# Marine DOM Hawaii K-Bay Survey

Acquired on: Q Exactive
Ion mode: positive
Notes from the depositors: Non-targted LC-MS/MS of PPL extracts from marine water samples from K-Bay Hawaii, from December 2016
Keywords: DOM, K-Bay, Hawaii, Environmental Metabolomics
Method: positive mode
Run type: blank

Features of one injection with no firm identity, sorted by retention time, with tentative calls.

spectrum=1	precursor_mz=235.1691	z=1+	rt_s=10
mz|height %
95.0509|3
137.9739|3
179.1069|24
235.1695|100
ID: Ion C15H23O2+, likely [M+H]+ of C15H22O2; structure open.
Annotated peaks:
179.1069 = C11H15O2+ loss of C4H8
235.1695 = precursor

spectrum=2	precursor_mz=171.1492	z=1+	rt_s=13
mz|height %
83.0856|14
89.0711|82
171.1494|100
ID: Ion C9H19N2O+, likely [M+H]+ of C9H18N2O; structure open.
Candidates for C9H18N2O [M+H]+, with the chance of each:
3-Cyclohexyl-1,1-dimethylurea, CN(C)C(=O)NC1CCCCC1 (0.24)
1-Cyclohexyl-3-ethylurea, CCNC(=O)NC1CCCCC1 (0.05)
none of these (0.71)
Annotated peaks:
83.0856 = C6H11+ loss of C3H8N2O
89.0711 = C3H9N2O+ loss of C6H10
171.1494 = precursor

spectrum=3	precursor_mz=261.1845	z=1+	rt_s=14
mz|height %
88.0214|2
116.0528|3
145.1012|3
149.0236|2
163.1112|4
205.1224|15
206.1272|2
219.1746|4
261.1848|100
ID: Ion formula C17H25O2+; adduct and structure open. A better scan would help confirm this.
Candidates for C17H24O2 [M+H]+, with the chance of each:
CC(=O)Oc1c2cc(C(C)(C)C)cc1CCCCC2 (0.16)
none of these (0.84)
Annotated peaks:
145.1012 = C11H13+
163.1112 = C11H15O+ loss of C6H10O
205.1224 = C13H17O2+ loss of C4H8
219.1746 = C15H23O+ loss of C2H2O
261.1848 = precursor

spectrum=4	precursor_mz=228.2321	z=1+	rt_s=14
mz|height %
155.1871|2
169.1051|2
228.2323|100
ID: Ion formula C14H30NO+; adduct and structure open. A better scan would help confirm this.

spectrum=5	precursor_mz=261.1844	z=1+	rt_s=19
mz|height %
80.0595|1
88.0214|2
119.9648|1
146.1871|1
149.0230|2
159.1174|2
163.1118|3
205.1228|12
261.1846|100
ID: Tentative composition C17H25O2+.
Candidates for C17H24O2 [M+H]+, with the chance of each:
CC(C)(C)c1cc(CC(=O)O)c2c(c1)C(C)(C)CC2 (0.20)
CC(C)(C)OC(=O)C12C=CC(C1)C1C3CCC(C3)C12 (0.11)
3,6a-diethyl-2,3,5,6,8,9-hexahydro-1H-benzo[f]chromen-7-one, CCC1CCC2=C(CCC3(CC)C(=O)CCC=C23)O1 (0.05)
none of these (0.64)
Annotated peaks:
159.1174 = C12H15+
163.1118 = C11H15O+ loss of C6H10O
205.1228 = C13H17O2+ loss of C4H8
261.1846 = precursor

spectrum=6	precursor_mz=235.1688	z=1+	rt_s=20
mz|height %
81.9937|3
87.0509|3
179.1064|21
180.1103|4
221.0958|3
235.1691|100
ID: Ion C15H23O2+, likely [M+H]+ of C15H22O2; structure open.
Annotated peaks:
179.1064 = C11H15O2+ loss of C4H8
235.1691 = precursor

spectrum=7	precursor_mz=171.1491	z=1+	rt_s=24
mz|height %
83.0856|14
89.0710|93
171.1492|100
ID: Ion C9H19N2O+, likely [M+H]+ of C9H18N2O; structure open.
Candidates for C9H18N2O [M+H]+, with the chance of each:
3-Cyclohexyl-1,1-dimethylurea, CN(C)C(=O)NC1CCCCC1 (0.24)
1-Cyclohexyl-3-ethylurea, CCNC(=O)NC1CCCCC1 (0.05)
none of these (0.71)
Annotated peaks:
83.0856 = C6H11+ loss of C3H8N2O
89.0710 = C3H9N2O+ loss of C6H10
171.1492 = precursor

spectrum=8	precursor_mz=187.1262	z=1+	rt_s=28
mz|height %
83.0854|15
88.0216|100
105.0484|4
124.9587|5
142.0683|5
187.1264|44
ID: Likely 3-cyclohexyl-1,1-dimethylthiourea, CN(C)C(=S)NC1CCCCC1 (C9H18N2S, [M+H]+).
Candidates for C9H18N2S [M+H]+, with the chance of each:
3-cyclohexyl-1,1-dimethylthiourea, CN(C)C(=S)NC1CCCCC1 (0.75)
none of these (0.25)
Annotated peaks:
83.0854 = C6H11+ (piece *C1CCCCC1)
88.0216 = C3H6NS+ loss of C6H13N
105.0484 = C3H9N2S+ loss of C6H10
142.0683 = C7H12NS+ loss of C2H7N
187.1264 = precursor

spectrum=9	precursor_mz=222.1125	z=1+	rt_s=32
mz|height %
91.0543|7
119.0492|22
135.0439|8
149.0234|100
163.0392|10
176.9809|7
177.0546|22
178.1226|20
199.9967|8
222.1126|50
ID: Tentative composition C12H16NO3+.
Annotated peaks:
91.0543 = C7H7+
119.0492 = C8H7O+
135.0439 = C8H7O2+ loss of C4H9NO
149.0234 = C8H5O3+ loss of C4H11N
163.0392 = C9H7O3+ loss of C3H9N
177.0546 = C10H9O3+ loss of C2H7N
178.1226 = C11H16NO+ loss of CO2
222.1126 = precursor

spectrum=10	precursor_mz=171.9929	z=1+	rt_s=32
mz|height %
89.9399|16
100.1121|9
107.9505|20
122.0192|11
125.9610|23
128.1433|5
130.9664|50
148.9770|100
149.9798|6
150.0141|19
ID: Reads as inorganic or metal-containing ion.

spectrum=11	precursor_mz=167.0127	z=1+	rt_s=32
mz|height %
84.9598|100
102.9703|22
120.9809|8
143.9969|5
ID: Reads as inorganic or metal-containing ion.

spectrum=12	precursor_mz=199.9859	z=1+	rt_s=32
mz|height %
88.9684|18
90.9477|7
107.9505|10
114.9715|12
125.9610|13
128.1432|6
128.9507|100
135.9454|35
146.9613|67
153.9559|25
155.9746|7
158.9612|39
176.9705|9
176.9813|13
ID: Reads as inorganic or metal-containing ion.

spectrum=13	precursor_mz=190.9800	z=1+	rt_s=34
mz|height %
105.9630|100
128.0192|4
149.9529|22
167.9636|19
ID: Reads as inorganic or metal-containing ion.

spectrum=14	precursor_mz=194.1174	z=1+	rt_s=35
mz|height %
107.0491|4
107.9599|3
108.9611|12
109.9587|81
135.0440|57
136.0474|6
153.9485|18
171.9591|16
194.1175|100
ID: Tentative composition C11H16NO2+.

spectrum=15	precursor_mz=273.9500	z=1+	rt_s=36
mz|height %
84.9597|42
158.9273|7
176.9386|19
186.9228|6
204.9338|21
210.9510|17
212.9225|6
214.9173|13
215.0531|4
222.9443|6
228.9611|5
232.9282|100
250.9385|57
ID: Reads as inorganic or metal-containing ion.

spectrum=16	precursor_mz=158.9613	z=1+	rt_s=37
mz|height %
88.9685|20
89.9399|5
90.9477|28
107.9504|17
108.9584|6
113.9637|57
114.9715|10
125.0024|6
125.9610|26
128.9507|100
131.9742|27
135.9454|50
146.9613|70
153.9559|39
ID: Reads as inorganic or metal-containing ion.

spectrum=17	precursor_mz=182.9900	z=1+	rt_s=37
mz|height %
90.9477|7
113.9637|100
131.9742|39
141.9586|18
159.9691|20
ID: Reads as inorganic or metal-containing ion.

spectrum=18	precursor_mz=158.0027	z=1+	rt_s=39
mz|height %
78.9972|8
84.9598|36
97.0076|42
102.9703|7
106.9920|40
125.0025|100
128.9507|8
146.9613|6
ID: Probably not a sample metabolite as such: calcium adduct ion, CaC6H4N3+.

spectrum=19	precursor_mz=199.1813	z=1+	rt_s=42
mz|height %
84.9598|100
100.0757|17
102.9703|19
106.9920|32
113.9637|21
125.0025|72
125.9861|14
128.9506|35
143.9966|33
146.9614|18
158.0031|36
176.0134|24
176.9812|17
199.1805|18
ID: Tentative composition C11H23N2O+. The call may need more than this one scan. Much of the strong signal is not assigned to this ion.

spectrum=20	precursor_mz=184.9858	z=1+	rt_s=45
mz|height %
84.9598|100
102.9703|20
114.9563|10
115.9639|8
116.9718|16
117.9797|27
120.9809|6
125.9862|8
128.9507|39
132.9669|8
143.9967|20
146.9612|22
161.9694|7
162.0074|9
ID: Reads as inorganic or metal-containing ion.

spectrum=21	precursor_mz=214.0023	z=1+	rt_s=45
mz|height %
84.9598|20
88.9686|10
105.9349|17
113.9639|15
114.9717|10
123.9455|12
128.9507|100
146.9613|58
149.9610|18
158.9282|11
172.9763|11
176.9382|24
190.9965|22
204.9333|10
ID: Reads as inorganic or metal-containing ion.

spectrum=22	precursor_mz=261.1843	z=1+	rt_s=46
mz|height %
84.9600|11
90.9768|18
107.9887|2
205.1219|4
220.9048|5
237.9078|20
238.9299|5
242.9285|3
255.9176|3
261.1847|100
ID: Reads as inorganic or metal-containing ion.

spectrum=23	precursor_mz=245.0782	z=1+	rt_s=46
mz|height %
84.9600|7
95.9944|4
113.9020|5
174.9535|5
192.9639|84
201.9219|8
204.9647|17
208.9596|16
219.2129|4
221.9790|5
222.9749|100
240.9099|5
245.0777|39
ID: Ion formula C12H14NaO4+; adduct and structure open. Another ion of the same compound would help confirm this. Much of the strong signal is not assigned to this ion.

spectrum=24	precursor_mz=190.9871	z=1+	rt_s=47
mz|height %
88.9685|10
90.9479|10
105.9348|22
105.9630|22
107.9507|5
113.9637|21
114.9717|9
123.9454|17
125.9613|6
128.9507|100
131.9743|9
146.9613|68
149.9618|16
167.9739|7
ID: Reads as inorganic or metal-containing ion.

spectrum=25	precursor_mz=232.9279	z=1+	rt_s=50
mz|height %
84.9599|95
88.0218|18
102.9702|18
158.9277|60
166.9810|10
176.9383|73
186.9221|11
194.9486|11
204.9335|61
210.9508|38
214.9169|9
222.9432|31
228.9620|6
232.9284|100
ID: Reads as inorganic or metal-containing ion.

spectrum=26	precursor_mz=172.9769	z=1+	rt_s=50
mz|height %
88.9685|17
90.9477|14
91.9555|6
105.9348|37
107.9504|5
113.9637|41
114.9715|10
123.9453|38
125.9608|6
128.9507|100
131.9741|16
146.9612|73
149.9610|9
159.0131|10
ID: Reads as inorganic or metal-containing ion.

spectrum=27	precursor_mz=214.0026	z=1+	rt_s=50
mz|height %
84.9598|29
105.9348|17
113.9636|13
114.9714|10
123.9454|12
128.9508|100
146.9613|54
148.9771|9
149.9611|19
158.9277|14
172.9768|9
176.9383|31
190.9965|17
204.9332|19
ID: Reads as inorganic or metal-containing ion.

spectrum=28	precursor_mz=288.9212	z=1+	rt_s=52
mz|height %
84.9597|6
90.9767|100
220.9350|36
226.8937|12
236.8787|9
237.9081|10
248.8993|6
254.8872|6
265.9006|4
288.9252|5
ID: Reads as inorganic or metal-containing ion.

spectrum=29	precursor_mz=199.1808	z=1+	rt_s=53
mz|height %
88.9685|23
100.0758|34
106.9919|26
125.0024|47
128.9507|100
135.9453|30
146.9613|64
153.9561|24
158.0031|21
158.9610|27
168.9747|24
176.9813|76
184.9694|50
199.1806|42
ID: Tentative composition C11H23N2O+. The call may need more than this one scan. Much of the strong signal is not assigned to this ion.
